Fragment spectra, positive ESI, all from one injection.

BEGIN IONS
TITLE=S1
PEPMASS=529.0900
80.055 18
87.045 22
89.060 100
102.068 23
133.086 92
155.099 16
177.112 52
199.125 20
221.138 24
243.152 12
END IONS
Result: Fragments with one fitting formula: 133.086 C6H13O3+, 89.060 C4H9O2+, 87.045 C4H7O2+. Often a marker: 133.086 (polyethylene glycol unit), 89.060 (polyethylene glycol unit); isomers are possible. tR 4.4 min.

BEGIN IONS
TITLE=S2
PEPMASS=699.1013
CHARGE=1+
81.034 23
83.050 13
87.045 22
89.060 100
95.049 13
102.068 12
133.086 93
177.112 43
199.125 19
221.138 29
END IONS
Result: Fragments with one fitting formula: 133.086 C6H13O3+, 95.049 C6H7O+, 89.060 C4H9O2+, 87.045 C4H7O2+, 83.050 C5H7O+, 81.034 C5H5O+. Often a marker: 133.086 (polyethylene glycol unit), 89.060 (polyethylene glycol unit); isomers are possible. tR 4.4 min.

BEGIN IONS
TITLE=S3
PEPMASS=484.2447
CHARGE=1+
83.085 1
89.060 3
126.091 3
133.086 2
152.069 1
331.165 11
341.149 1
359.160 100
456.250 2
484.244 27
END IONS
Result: Not annotated. tR 4.5 min.

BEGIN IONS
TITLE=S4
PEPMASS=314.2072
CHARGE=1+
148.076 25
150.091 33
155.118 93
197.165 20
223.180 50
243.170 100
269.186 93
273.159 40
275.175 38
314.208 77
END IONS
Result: Fragments with one fitting formula: 155.118 C8H15N2O+, 150.091 C9H12NO+. tR 4.5 min.

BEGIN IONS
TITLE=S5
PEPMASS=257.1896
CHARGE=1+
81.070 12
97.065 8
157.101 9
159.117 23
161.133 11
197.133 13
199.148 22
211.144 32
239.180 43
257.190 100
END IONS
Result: Fragments with one fitting formula: 161.133 C12H17+, 159.117 C12H15+, 157.101 C12H13+, 97.065 C6H9O+, 81.070 C6H9+. tR 4.5 min.

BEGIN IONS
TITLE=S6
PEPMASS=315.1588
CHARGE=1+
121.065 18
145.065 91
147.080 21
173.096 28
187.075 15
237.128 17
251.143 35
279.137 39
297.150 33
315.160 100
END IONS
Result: Fragments with one fitting formula: 121.065 C8H9O+. tR 4.5 min.

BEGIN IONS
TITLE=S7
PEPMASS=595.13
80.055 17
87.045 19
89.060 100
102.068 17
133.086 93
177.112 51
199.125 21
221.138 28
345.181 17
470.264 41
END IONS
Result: Fragments with one fitting formula: 133.086 C6H13O3+, 89.060 C4H9O2+, 87.045 C4H7O2+. Often a marker: 133.086 (polyethylene glycol unit), 89.060 (polyethylene glycol unit); isomers are possible. tR 4.5 min.

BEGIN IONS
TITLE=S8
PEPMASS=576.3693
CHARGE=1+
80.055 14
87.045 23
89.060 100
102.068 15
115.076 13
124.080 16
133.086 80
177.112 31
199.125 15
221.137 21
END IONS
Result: Fragments with one fitting formula: 133.086 C6H13O3+, 115.076 C6H11O2+, 89.060 C4H9O2+, 87.045 C4H7O2+. Often a marker: 133.086 (polyethylene glycol unit), 89.060 (polyethylene glycol unit); isomers are possible. tR 4.6 min.

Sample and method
Sample origin: Homo sapiens
Acquired on: Q Exactive
Method: Q Exactive
Material: feces
Dataset: AMG SeedGrant
Tags: fecal, American gut, uk gut
